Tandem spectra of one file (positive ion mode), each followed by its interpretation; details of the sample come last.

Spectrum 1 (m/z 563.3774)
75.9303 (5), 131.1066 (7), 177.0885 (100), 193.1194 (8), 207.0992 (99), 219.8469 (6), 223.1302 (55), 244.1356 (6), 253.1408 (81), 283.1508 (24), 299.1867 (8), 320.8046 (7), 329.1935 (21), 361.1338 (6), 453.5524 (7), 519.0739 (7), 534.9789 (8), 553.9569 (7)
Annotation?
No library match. Tentative formulas, best first: C27H56NaO10+ (score 0.53, explains 70%). The first would be C27H56O10 as [M+Na]+. Under C27H56NaO10+: assigned ions: 329.1935 C15H30NaO6+, 299.1867 C16H27O5+, 131.1066 C7H15O2+. RT 5.9 min.

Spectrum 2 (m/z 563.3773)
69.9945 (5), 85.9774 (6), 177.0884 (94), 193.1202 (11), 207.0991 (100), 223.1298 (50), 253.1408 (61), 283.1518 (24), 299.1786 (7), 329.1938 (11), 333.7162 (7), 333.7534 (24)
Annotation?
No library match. Tentative formulas, best first: C27H56NaO10+ (score 0.58, explains 80%). The first would be C27H56O10 as [M+Na]+. RT 6.0 min.

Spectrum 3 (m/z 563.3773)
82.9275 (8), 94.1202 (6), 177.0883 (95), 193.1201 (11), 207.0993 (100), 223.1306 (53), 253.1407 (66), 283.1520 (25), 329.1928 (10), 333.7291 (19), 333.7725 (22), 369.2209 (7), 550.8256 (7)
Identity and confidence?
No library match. Tentative formulas, best first: C27H56NaO10+ (score 0.60, explains 70%). The first would be C27H56O10 as [M+Na]+. RT 6.0 min.

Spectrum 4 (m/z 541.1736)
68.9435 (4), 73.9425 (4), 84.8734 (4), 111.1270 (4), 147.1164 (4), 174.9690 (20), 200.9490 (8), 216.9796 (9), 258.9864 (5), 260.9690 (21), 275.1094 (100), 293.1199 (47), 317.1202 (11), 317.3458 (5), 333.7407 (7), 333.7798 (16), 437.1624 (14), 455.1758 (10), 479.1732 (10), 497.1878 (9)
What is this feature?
Tentative composition C29H30KN2O6+. This ion alone may not settle the call. RT 6.1 min.

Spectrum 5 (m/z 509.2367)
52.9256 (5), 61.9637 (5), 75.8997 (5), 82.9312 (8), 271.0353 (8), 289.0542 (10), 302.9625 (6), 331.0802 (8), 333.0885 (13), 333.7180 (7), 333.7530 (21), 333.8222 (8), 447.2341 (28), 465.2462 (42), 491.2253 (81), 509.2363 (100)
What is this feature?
Tentative composition C26H37O10+. A better scan would help confirm this. RT 6.1 min.

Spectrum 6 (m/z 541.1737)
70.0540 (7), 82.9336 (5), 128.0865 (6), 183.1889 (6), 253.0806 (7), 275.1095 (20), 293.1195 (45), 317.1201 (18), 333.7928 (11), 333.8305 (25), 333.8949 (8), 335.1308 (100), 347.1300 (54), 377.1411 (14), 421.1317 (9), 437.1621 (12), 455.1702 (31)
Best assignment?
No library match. Tentative formulas, best first: C25H33O11S+ (score 0.23, explains 67%). RT 6.4 min.

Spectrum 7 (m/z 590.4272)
57.0706 (6, C4H9+), 71.0863 (26, C5H11+), 85.1017 (22, C6H13+), 87.0446 (15, C4H7O2+), 89.0603 (100), 121.0652 (16, C8H9O+), 133.0860 (97), 165.0907 (12, C10H13O2+), 177.1125 (23), 209.1172 (10, C12H17O3+), 247.2060 (24, C17H27O+), 291.2317 (62, C19H31O2+), 333.8254 (21), 333.8674 (13), 334.2401 (7), 335.2574 (10), 357.7084 (6), 421.1542 (8), 573.4005 (18, C31H57O9+ (NH3 lost))
Best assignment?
Tentatively CCCCCCCCCc1ccc(OCCOCCOCCOCCOCCOCCOCCOCCO)cc1 or a related isomer (C31H56O9, [M+NH4]+). Class: Phenol ethers. RT 6.8 min.
Chance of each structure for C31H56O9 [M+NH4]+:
  CCCCCCCCCc1ccc(OCCOCCOCCOCCOCCOCCOCCOCCO)cc1 (0.42)
  CCCCCCC(C)(C)c1ccc(OCCOCCOCCOCCOCCOCCOCCOCCO)cc1 (0.07)
  CCC(C)CCC(CC)c1ccc(OCCOCCOCCOCCOCCOCCOCCOCCO)cc1 (0.03)
  something else (0.48)

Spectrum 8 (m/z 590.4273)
57.0707 (16, C4H9+), 66.0521 (7), 71.0864 (28, C5H11+), 82.9354 (7), 85.1019 (23, C6H13+), 87.0445 (14, C4H7O2+), 89.0603 (100), 107.8523 (6), 115.9175 (7), 121.0647 (13, C8H9O+), 133.0860 (93), 165.0912 (18, C10H13O2+), 177.1128 (36), 186.9503 (7), 207.7702 (6), 247.2062 (22, C17H27O+), 291.2319 (55, C19H31O2+), 328.7385 (7), 333.7644 (14), 333.8074 (25), 421.0737 (11), 447.2603 (12, C22H39O9+ (C9H21N lost)), 487.1498 (7), 573.3993 (21, C31H57O9+ (NH3 lost))
Best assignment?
Tentatively CCCCCCCCCc1ccc(OCCOCCOCCOCCOCCOCCOCCOCCO)cc1 or a related isomer (C31H56O9, [M+NH4]+). Class: Phenol ethers. RT 6.8 min.
Chance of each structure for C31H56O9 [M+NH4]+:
  CCCCCCCCCc1ccc(OCCOCCOCCOCCOCCOCCOCCOCCO)cc1 (0.42)
  CCCCCCC(C)(C)c1ccc(OCCOCCOCCOCCOCCOCCOCCOCCO)cc1 (0.07)
  CCC(C)CCC(CC)c1ccc(OCCOCCOCCOCCOCCOCCOCCOCCO)cc1 (0.03)
  something else (0.48)

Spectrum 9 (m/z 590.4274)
55.8901 (5), 57.0707 (10, C4H9+), 69.0586 (5), 71.0863 (24, C5H11+), 85.1016 (22, C6H13+), 87.0447 (16, C4H7O2+), 88.0902 (7), 89.0602 (100), 104.1126 (7), 121.0649 (15, C8H9O+), 133.0862 (78), 165.0910 (20, C10H13O2+), 165.1047 (7), 177.1114 (33), 209.1186 (9), 247.2060 (34, C17H27O+), 271.1237 (8), 291.2315 (54, C19H31O2+), 333.8300 (22), 335.2581 (9), 359.4268 (7), 447.2595 (9, C22H39O9+ (C9H21N lost)), 554.2385 (7), 573.3987 (19, C31H57O9+ (NH3 lost))
Best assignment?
Tentatively CCCCCCCCCc1ccc(OCCOCCOCCOCCOCCOCCOCCOCCO)cc1 or a related isomer (C31H56O9, [M+NH4]+). Class: Phenol ethers. RT 6.8 min.
Chance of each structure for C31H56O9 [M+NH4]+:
  CCCCCCCCCc1ccc(OCCOCCOCCOCCOCCOCCOCCOCCO)cc1 (0.42)
  CCCCCCC(C)(C)c1ccc(OCCOCCOCCOCCOCCOCCOCCOCCO)cc1 (0.07)
  CCC(C)CCC(CC)c1ccc(OCCOCCOCCOCCOCCOCCOCCOCCO)cc1 (0.03)
  something else (0.48)

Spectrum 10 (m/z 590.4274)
57.0707 (12, C4H9+), 71.0862 (34, C5H11+), 71.9952 (6), 76.8750 (5), 85.1019 (20, C6H13+), 87.0447 (11, C4H7O2+), 87.0881 (5), 89.0603 (100), 121.0651 (12, C8H9O+), 133.0861 (97), 165.0910 (14, C10H13O2+), 177.1125 (29), 209.1172 (12, C12H17O3+), 221.1389 (9), 247.2066 (21, C17H27O+), 271.0999 (7), 291.2326 (57, C19H31O2+), 333.8221 (15), 333.8656 (20), 447.2573 (10, C22H39O9+ (C9H21N lost)), 573.4016 (22, C31H57O9+ (NH3 lost))
What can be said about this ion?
Tentatively CCCCCCCCCc1ccc(OCCOCCOCCOCCOCCOCCOCCOCCO)cc1 or a related isomer (C31H56O9, [M+NH4]+). Class: Phenol ethers. RT 6.8 min.
Chance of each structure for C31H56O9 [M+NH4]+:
  CCCCCCCCCc1ccc(OCCOCCOCCOCCOCCOCCOCCOCCO)cc1 (0.42)
  CCCCCCC(C)(C)c1ccc(OCCOCCOCCOCCOCCOCCOCCOCCO)cc1 (0.07)
  CCC(C)CCC(CC)c1ccc(OCCOCCOCCOCCOCCOCCOCCOCCO)cc1 (0.03)
  something else (0.48)

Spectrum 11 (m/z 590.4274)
50.9461 (5), 57.0706 (6, C4H9+), 70.1033 (7), 71.0863 (23, C5H11+), 78.0880 (6), 82.9476 (7), 85.1017 (22, C6H13+), 87.0444 (12, C4H7O2+), 89.0603 (100), 121.0647 (13, C8H9O+), 131.0709 (8, C6H11O3+), 133.0860 (86), 148.9870 (7), 165.0915 (14, C10H13O2+), 177.1122 (20), 209.1155 (8), 222.2628 (8), 247.2053 (26, C17H27O+), 251.9723 (6), 271.1198 (7), 291.2316 (59, C19H31O2+), 333.8171 (12), 333.8539 (18), 333.9114 (9), 335.2586 (8), 447.2569 (11), 518.3130 (8), 573.3966 (21)
Annotation?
Tentatively CCCCCCCCCc1ccc(OCCOCCOCCOCCOCCOCCOCCOCCO)cc1 or a related isomer (C31H56O9, [M+NH4]+). Class: Phenol ethers. RT 6.9 min.
Chance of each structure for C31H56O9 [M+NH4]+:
  CCCCCCCCCc1ccc(OCCOCCOCCOCCOCCOCCOCCOCCO)cc1 (0.42)
  CCCCCCC(C)(C)c1ccc(OCCOCCOCCOCCOCCOCCOCCOCCO)cc1 (0.07)
  CCC(C)CCC(CC)c1ccc(OCCOCCOCCOCCOCCOCCOCCOCCO)cc1 (0.03)
  something else (0.48)

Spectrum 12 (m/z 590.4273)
57.0708 (11, C4H9+), 71.0863 (29, C5H11+), 74.9072 (5), 82.9357 (6), 85.1019 (20, C6H13+), 87.0447 (7, C4H7O2+), 88.9523 (5), 89.0603 (97), 121.0651 (23, C8H9O+), 125.9417 (6), 131.0706 (9, C6H11O3+), 133.0859 (100), 165.0912 (24, C10H13O2+), 175.0971 (7, C8H15O4+), 177.1119 (34), 209.1182 (7, C12H17O3+), 211.8081 (6), 221.1400 (10), 247.2060 (31, C17H27O+), 271.0978 (7, C16H15O4+), 291.2309 (51, C19H31O2+), 322.6536 (7), 333.8029 (10), 333.8400 (18), 335.2593 (7), 421.1223 (10), 573.3989 (15, C31H57O9+ (NH3 lost))
What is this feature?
Tentatively CCCCCCCCCc1ccc(OCCOCCOCCOCCOCCOCCOCCOCCO)cc1 or a related isomer (C31H56O9, [M+NH4]+). Class: Phenol ethers. RT 6.9 min.
Chance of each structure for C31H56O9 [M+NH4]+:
  CCCCCCCCCc1ccc(OCCOCCOCCOCCOCCOCCOCCOCCO)cc1 (0.30)
  CCCCCCC(C)(C)c1ccc(OCCOCCOCCOCCOCCOCCOCCOCCO)cc1 (0.20)
  something else (0.50)

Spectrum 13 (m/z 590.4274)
57.0708 (17, C4H9+), 62.9061 (5), 71.0863 (38, C5H11+), 85.1017 (19, C6H13+), 87.0446 (12, C4H7O2+), 89.0602 (100), 121.0650 (14, C8H9O+), 131.0709 (6, C6H11O3+), 133.0861 (91), 147.0805 (12, C10H11O+), 163.1122 (6, C11H15O+), 165.0913 (33, C10H13O2+), 176.8705 (6), 177.1123 (26), 181.1597 (6, C12H21O+), 191.1068 (8, C12H15O2+), 209.1170 (9, C12H17O3+), 221.1391 (7), 247.2055 (27, C17H27O+), 291.2315 (51, C19H31O2+), 291.7354 (8), 333.8301 (25), 335.2609 (10), 447.2579 (12, C22H39O9+ (C9H21N lost)), 515.8809 (7), 573.3961 (17)
Best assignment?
Tentatively CCCCCCCCCc1ccc(OCCOCCOCCOCCOCCOCCOCCOCCO)cc1 or a related isomer (C31H56O9, [M+NH4]+). RT 6.9 min.
Chance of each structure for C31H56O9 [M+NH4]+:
  CCCCCCCCCc1ccc(OCCOCCOCCOCCOCCOCCOCCOCCO)cc1 (0.30)
  CCCCCCC(C)(C)c1ccc(OCCOCCOCCOCCOCCOCCOCCOCCO)cc1 (0.20)
  something else (0.50)

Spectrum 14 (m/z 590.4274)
57.0708 (12, C4H9+), 71.0862 (31, C5H11+), 85.1018 (20, C6H13+), 87.0448 (11, C4H7O2+), 89.0602 (76), 121.0654 (12, C8H9O+), 133.0861 (100), 134.8424 (5), 147.0798 (7, C10H11O+), 165.0909 (16, C10H13O2+), 177.1125 (33), 209.1170 (9, C12H17O3+), 247.2057 (24, C17H27O+), 283.1732 (6), 291.2321 (48, C19H31O2+), 333.8035 (10), 333.8451 (20), 335.2579 (11), 447.2618 (10), 573.4004 (16, C31H57O9+ (NH3 lost))
Best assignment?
Tentatively CCCCCCCCCc1ccc(OCCOCCOCCOCCOCCOCCOCCOCCO)cc1 or a related isomer (C31H56O9, [M+NH4]+). Class: Phenol ethers. RT 6.9 min.
Chance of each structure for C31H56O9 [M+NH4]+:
  CCCCCCCCCc1ccc(OCCOCCOCCOCCOCCOCCOCCOCCO)cc1 (0.42)
  CCCCCCC(C)(C)c1ccc(OCCOCCOCCOCCOCCOCCOCCOCCO)cc1 (0.07)
  CCC(C)CCC(CC)c1ccc(OCCOCCOCCOCCOCCOCCOCCOCCO)cc1 (0.03)
  something else (0.48)

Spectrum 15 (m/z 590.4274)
57.0706 (8, C4H9+), 70.9798 (5), 71.0861 (28, C5H11+), 82.9395 (7), 85.1017 (16, C6H13+), 87.0446 (9, C4H7O2+), 89.0603 (100), 121.0650 (12, C8H9O+), 129.8707 (5), 133.0861 (81), 165.0912 (11, C10H13O2+), 177.1124 (25), 209.1171 (12, C12H17O3+), 221.1378 (7), 247.2051 (26, C17H27O+), 291.2320 (56, C19H31O2+), 317.2486 (7, C21H33O2+), 333.7878 (11), 333.8281 (26), 366.6919 (6), 447.2613 (11, C22H39O9+ (C9H21N lost)), 573.4006 (19, C31H57O9+ (NH3 lost))
Best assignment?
Tentatively CCCCCCCCCc1ccc(OCCOCCOCCOCCOCCOCCOCCOCCO)cc1 or a related isomer (C31H56O9, [M+NH4]+). RT 6.9 min.
Chance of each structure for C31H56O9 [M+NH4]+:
  CCCCCCCCCc1ccc(OCCOCCOCCOCCOCCOCCOCCOCCO)cc1 (0.42)
  CCCCCCC(C)(C)c1ccc(OCCOCCOCCOCCOCCOCCOCCOCCO)cc1 (0.07)
  CCC(C)CCC(CC)c1ccc(OCCOCCOCCOCCOCCOCCOCCOCCO)cc1 (0.03)
  something else (0.48)

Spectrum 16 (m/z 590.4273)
57.0705 (8, C4H9+), 58.9618 (6), 71.0862 (28, C5H11+), 82.9340 (7), 85.1018 (25, C6H13+), 87.0447 (14, C4H7O2+), 89.0603 (100), 121.0651 (13, C8H9O+), 133.0861 (86), 147.0808 (12, C10H11O+), 165.0912 (22, C10H13O2+), 177.1124 (32), 209.1172 (14, C12H17O3+), 247.2056 (29, C17H27O+), 271.0963 (8, C16H15O4+), 285.8455 (6), 291.2314 (53, C19H31O2+), 322.2271 (7), 333.8259 (25), 335.2593 (11), 421.1476 (6), 447.2595 (16, C22H39O9+ (C9H21N lost)), 573.4011 (27, C31H57O9+ (NH3 lost))
What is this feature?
Tentatively CCCCCCCCCc1ccc(OCCOCCOCCOCCOCCOCCOCCOCCO)cc1 or a related isomer (C31H56O9, [M+NH4]+). Class: Phenol ethers. RT 6.9 min.
Chance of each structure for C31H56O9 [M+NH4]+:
  CCCCCCCCCc1ccc(OCCOCCOCCOCCOCCOCCOCCOCCO)cc1 (0.42)
  CCCCCCC(C)(C)c1ccc(OCCOCCOCCOCCOCCOCCOCCOCCO)cc1 (0.07)
  CCC(C)CCC(CC)c1ccc(OCCOCCOCCOCCOCCOCCOCCOCCO)cc1 (0.03)
  something else (0.48)

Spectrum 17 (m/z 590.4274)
57.0706 (9, C4H9+), 58.9346 (5), 65.0410 (5), 67.9816 (5), 71.0863 (29, C5H11+), 85.1016 (18, C6H13+), 87.0446 (13, C4H7O2+), 88.1179 (6), 89.0601 (100), 119.8506 (6), 121.0649 (14, C8H9O+), 131.0708 (9, C6H11O3+), 133.0861 (82), 134.0497 (6), 147.0803 (8, C10H11O+), 148.8852 (6), 165.0912 (20, C10H13O2+), 177.1122 (28), 209.1173 (13, C12H17O3+), 232.2599 (6), 247.2058 (25, C17H27O+), 291.2313 (45, C19H31O2+), 333.7993 (11), 333.8413 (21), 447.2583 (9, C22H39O9+ (C9H21N lost)), 573.4010 (19, C31H57O9+ (NH3 lost))
What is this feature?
Tentatively CCCCCCCCCc1ccc(OCCOCCOCCOCCOCCOCCOCCOCCO)cc1 or a related isomer (C31H56O9, [M+NH4]+). Class: Phenol ethers. RT 6.9 min.
Chance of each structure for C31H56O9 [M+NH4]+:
  CCCCCCCCCc1ccc(OCCOCCOCCOCCOCCOCCOCCOCCO)cc1 (0.42)
  CCCCCCC(C)(C)c1ccc(OCCOCCOCCOCCOCCOCCOCCOCCO)cc1 (0.07)
  CCC(C)CCC(CC)c1ccc(OCCOCCOCCOCCOCCOCCOCCOCCO)cc1 (0.03)
  something else (0.48)

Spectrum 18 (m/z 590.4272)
52.0680 (5), 57.0707 (12, C4H9+), 71.0863 (41, C5H11+), 85.1018 (27, C6H13+), 87.0446 (18, C4H7O2+), 89.0602 (100), 121.0652 (18, C8H9O+), 133.0861 (100), 165.0913 (25, C10H13O2+), 177.1123 (34), 247.2057 (34, C17H27O+), 291.2319 (60, C19H31O2+), 333.7287 (11), 333.7702 (27), 421.0590 (14), 447.2588 (15, C22H39O9+ (C9H21N lost)), 573.4020 (20, C31H57O9+ (NH3 lost))
Best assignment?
Tentatively CCCCCCCCCc1ccc(OCCOCCOCCOCCOCCOCCOCCOCCO)cc1 or a related isomer (C31H56O9, [M+NH4]+). Class: Phenol ethers. RT 6.9 min.
Chance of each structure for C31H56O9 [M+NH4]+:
  CCCCCCCCCc1ccc(OCCOCCOCCOCCOCCOCCOCCOCCO)cc1 (0.42)
  CCCCCCC(C)(C)c1ccc(OCCOCCOCCOCCOCCOCCOCCOCCO)cc1 (0.07)
  CCC(C)CCC(CC)c1ccc(OCCOCCOCCOCCOCCOCCOCCOCCO)cc1 (0.03)
  something else (0.48)

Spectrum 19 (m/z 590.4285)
57.0708 (14, C4H9+), 71.0862 (28, C5H11+), 82.9287 (7), 85.1016 (19, C6H13+), 87.0446 (16, C4H7O2+), 89.0603 (100), 106.0984 (6), 121.0651 (14, C8H9O+), 121.8397 (5), 133.0862 (77), 165.0914 (17, C10H13O2+), 177.1122 (29), 191.1060 (7, C12H15O2+), 209.1172 (15, C12H17O3+), 221.1366 (9), 247.2051 (16, C17H27O+), 291.2321 (49, C19H31O2+), 333.8107 (20), 335.2581 (11), 421.1152 (7), 447.2580 (10, C22H39O9+ (C9H21N lost)), 500.1021 (6), 532.5682 (6), 544.0387 (7), 573.4003 (22, C31H57O9+ (NH3 lost))
Best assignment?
Tentatively CCCCCCCCCc1ccc(OCCOCCOCCOCCOCCOCCOCCOCCO)cc1 or a related isomer (C31H56O9, [M+NH4]+). RT 6.9 min.
Chance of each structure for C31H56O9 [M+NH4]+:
  CCCCCCCCCc1ccc(OCCOCCOCCOCCOCCOCCOCCOCCO)cc1 (0.42)
  CCCCCCC(C)(C)c1ccc(OCCOCCOCCOCCOCCOCCOCCOCCO)cc1 (0.07)
  CCC(C)CCC(CC)c1ccc(OCCOCCOCCOCCOCCOCCOCCOCCO)cc1 (0.03)
  something else (0.48)

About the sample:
Source: Harpagophytum procumbens
Mass spectrometer: Orbitrap Fusion
Material: flower
Setting: botanical garden, adult live plants
Data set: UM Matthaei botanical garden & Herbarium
